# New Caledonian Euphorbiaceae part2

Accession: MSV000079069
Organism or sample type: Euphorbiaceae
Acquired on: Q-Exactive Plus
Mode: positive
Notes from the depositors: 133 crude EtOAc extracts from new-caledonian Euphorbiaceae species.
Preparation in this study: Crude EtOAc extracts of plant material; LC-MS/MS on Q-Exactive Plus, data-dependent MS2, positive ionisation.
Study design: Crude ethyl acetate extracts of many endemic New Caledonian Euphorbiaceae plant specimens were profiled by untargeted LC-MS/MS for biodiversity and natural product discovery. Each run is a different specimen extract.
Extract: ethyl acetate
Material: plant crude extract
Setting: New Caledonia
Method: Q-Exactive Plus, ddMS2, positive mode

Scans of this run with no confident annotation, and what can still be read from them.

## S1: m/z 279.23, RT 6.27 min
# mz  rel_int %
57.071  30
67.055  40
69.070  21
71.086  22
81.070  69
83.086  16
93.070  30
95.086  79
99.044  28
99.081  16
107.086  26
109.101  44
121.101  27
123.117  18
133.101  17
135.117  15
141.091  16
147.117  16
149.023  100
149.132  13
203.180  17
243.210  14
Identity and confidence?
Low-mass fragments fit 149.132 C11H17+, 147.117 C11H15+, 141.091 C8H13O2+, 99.081 C6H11O+, 71.086 C5H11+, 69.070 C5H9+, 67.055 C5H7+.

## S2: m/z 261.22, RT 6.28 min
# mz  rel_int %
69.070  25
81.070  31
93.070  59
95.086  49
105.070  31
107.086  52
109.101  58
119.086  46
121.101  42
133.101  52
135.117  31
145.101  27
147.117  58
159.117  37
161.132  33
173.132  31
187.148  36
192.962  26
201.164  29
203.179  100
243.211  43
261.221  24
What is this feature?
Low-mass fragments fit 173.132 C13H17+, 161.132 C12H17+, 159.117 C12H15+, 147.117 C11H15+, 119.086 C9H11+, 109.101 C8H13+, 107.086 C8H11+, 105.070 C8H9+, 95.086 C7H11+, 93.070 C7H9+, 81.070 C6H9+, 69.070 C5H9+.

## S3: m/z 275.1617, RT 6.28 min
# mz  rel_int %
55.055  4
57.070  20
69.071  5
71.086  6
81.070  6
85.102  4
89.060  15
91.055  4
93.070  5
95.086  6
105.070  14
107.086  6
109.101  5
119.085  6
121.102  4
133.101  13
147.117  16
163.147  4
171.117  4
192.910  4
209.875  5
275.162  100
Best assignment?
Low-mass fragments fit 147.117 C11H15+, 119.085 C9H11+, 109.101 C8H13+, 107.086 C8H11+, 105.070 C8H9+, 95.086 C7H11+, 93.070 C7H9+, 91.055 C7H7+, 89.060 C4H9O2+, 85.102 C6H13+, 81.070 C6H9+, 71.086 C5H11+, 57.070 C4H9+.

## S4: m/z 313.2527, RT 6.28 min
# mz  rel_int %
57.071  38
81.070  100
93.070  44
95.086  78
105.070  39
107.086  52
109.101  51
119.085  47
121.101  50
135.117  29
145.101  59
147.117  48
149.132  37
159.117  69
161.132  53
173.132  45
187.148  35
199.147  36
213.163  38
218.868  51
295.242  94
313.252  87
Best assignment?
Low-mass fragments fit 161.132 C12H17+, 159.117 C12H15+, 147.117 C11H15+, 145.101 C11H13+, 119.085 C9H11+, 109.101 C8H13+, 107.086 C8H11+, 105.070 C8H9+, 95.086 C7H11+, 93.070 C7H9+, 81.070 C6H9+.

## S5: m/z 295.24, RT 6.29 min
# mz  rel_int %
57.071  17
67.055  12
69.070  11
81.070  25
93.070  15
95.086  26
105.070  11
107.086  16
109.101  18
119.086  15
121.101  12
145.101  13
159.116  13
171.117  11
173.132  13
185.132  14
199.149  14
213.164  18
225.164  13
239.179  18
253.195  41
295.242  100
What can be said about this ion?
Low-mass fragments fit 173.132 C13H17+, 171.117 C13H15+, 145.101 C11H13+, 119.086 C9H11+, 109.101 C8H13+, 107.086 C8H11+, 105.070 C8H9+, 95.086 C7H11+, 93.070 C7H9+, 81.070 C6H9+, 69.070 C5H9+, 67.055 C5H7+.

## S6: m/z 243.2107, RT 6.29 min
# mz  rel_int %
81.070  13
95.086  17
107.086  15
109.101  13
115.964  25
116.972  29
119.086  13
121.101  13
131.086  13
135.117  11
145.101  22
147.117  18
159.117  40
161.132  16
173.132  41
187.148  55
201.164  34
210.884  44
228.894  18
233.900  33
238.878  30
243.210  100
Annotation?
Low-mass fragments fit 173.132 C13H17+, 161.132 C12H17+, 159.117 C12H15+, 147.117 C11H15+, 145.101 C11H13+, 131.086 C10H11+, 119.086 C9H11+, 109.101 C8H13+, 107.086 C8H11+, 95.086 C7H11+, 81.070 C6H9+.

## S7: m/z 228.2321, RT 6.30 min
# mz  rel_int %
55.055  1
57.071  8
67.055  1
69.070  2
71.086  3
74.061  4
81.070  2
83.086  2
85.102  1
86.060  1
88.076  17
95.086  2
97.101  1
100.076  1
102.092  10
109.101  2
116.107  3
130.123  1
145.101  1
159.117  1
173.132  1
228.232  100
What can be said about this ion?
Low-mass fragments fit 130.123 C7H16NO+, 116.107 C6H14NO+, 102.092 C5H12NO+, 100.076 C5H10NO+, 88.076 C4H10NO+, 85.102 C6H13+, 83.086 C6H11+, 74.061 C3H8NO+, 71.086 C5H11+, 69.070 C5H9+.

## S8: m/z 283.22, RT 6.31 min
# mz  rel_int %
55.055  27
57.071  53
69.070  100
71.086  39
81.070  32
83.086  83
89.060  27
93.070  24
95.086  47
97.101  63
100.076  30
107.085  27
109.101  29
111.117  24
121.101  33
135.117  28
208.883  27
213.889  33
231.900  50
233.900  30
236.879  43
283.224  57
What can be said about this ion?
Low-mass fragments fit 111.117 C8H15+, 109.101 C8H13+, 107.085 C8H11+, 97.101 C7H13+, 95.086 C7H11+, 93.070 C7H9+, 83.086 C6H11+, 81.070 C6H9+, 71.086 C5H11+, 69.070 C5H9+, 55.055 C4H7+.

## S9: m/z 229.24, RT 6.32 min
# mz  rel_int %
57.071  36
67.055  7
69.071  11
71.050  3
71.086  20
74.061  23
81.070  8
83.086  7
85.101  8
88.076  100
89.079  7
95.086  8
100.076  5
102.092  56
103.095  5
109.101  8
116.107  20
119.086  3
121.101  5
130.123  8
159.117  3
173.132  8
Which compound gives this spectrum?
Unknown.

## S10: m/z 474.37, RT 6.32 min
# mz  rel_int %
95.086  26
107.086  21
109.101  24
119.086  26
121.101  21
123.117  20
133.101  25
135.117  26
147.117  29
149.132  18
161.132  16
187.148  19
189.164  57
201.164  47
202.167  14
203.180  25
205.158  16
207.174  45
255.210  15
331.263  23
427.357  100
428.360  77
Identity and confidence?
Low-mass fragments fit 161.132 C12H17+, 149.132 C11H17+, 147.117 C11H15+, 123.117 C9H15+, 119.086 C9H11+, 109.101 C8H13+, 107.086 C8H11+, 95.086 C7H11+.

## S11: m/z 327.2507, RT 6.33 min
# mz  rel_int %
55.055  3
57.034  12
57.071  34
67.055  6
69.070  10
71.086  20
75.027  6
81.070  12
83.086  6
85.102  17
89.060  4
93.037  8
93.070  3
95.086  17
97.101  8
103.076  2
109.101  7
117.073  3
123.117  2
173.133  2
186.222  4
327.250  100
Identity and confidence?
Low-mass fragments fit 123.117 C9H15+, 109.101 C8H13+, 103.076 C5H11O2+, 97.101 C7H13+, 95.086 C7H11+, 93.070 C7H9+, 89.060 C4H9O2+, 85.102 C6H13+, 83.086 C6H11+, 81.070 C6H9+, 71.086 C5H11+, 69.070 C5H9+, 67.055 C5H7+, 57.034 C3H5O+.

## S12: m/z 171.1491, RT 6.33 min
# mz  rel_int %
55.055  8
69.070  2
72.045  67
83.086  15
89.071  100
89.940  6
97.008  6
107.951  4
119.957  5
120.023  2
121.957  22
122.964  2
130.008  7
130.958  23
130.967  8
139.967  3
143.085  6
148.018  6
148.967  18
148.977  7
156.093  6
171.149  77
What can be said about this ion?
Low-mass fragments fit 89.071 C3H9N2O+, 83.086 C6H11+, 72.045 C3H6NO+.

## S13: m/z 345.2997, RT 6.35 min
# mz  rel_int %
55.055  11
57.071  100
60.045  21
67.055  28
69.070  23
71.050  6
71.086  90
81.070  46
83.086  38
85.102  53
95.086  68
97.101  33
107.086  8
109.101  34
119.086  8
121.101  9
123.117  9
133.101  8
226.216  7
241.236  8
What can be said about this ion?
Low-mass fragments fit 123.117 C9H15+, 119.086 C9H11+, 109.101 C8H13+, 107.086 C8H11+, 97.101 C7H13+, 95.086 C7H11+, 85.102 C6H13+, 83.086 C6H11+, 81.070 C6H9+, 71.086 C5H11+, 71.050 C4H7O+, 69.070 C5H9+, 67.055 C5H7+, 60.045 C2H6NO+.

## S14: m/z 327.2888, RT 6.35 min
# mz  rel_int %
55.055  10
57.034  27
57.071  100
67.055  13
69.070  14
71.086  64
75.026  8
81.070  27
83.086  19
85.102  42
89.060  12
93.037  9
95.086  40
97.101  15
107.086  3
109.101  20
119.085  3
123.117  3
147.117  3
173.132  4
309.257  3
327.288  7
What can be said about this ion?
Low-mass fragments fit 109.101 C8H13+, 97.101 C7H13+, 95.086 C7H11+, 89.060 C4H9O2+, 85.102 C6H13+, 83.086 C6H11+, 81.070 C6H9+, 71.086 C5H11+, 69.070 C5H9+, 67.055 C5H7+, 55.055 C4H7+.

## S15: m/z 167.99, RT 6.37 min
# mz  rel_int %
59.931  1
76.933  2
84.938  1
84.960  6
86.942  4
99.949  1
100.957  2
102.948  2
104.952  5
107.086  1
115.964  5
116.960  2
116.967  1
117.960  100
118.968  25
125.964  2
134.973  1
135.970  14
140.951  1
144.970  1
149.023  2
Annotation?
Likely inorganic or metal-containing ion.

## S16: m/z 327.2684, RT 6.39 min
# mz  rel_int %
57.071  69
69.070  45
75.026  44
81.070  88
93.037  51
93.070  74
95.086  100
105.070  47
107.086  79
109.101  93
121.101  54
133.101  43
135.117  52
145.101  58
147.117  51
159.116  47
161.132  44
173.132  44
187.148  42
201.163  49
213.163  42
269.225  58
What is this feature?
Low-mass fragments fit 147.117 C11H15+, 145.101 C11H13+, 109.101 C8H13+, 107.086 C8H11+, 105.070 C8H9+, 95.086 C7H11+, 93.070 C7H9+, 81.070 C6H9+, 69.070 C5H9+.

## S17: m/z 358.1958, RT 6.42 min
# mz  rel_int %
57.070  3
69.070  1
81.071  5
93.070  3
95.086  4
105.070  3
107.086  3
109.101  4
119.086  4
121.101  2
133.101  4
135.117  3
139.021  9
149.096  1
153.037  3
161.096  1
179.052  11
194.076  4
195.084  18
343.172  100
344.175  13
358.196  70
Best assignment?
Low-mass fragments fit 81.071 C6H9+.

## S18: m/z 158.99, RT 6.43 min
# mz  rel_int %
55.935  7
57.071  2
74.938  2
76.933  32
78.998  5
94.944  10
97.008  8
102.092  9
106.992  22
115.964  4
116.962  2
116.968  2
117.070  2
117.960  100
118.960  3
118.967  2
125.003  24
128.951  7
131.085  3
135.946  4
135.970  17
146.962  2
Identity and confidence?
Likely inorganic or metal-containing ion.

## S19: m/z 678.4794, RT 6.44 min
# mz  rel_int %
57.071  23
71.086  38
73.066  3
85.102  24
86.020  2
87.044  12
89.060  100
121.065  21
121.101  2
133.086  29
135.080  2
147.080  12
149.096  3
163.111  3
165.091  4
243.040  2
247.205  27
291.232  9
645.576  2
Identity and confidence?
Low-mass fragments fit 121.065 C8H9O+, 89.060 C4H9O2+, 87.044 C4H7O2+, 85.102 C6H13+, 71.086 C5H11+.

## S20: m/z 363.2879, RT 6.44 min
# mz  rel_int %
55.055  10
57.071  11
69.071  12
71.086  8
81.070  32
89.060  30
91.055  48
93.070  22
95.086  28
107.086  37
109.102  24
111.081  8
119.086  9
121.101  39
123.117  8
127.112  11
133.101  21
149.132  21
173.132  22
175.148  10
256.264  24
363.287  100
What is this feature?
Low-mass fragments fit 149.132 C11H17+, 127.112 C8H15O+, 123.117 C9H15+, 119.086 C9H11+, 111.081 C7H11O+, 109.102 C8H13+, 107.086 C8H11+, 95.086 C7H11+, 93.070 C7H9+, 91.055 C7H7+, 89.060 C4H9O2+, 81.070 C6H9+, 71.086 C5H11+, 55.055 C4H7+.

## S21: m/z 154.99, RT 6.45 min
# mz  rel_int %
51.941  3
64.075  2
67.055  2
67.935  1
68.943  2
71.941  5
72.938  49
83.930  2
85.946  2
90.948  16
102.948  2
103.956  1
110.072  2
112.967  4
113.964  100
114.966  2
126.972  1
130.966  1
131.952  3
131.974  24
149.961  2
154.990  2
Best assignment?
Likely inorganic or metal-containing ion.

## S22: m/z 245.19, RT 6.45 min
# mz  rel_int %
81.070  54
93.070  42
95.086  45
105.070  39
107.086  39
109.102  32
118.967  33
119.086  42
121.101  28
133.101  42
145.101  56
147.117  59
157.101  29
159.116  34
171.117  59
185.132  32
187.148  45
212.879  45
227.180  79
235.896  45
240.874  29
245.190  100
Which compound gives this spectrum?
Low-mass fragments fit 171.117 C13H15+, 157.101 C12H13+, 147.117 C11H15+, 145.101 C11H13+, 119.086 C9H11+, 109.102 C8H13+, 107.086 C8H11+, 105.070 C8H9+, 95.086 C7H11+, 93.070 C7H9+, 81.070 C6H9+.
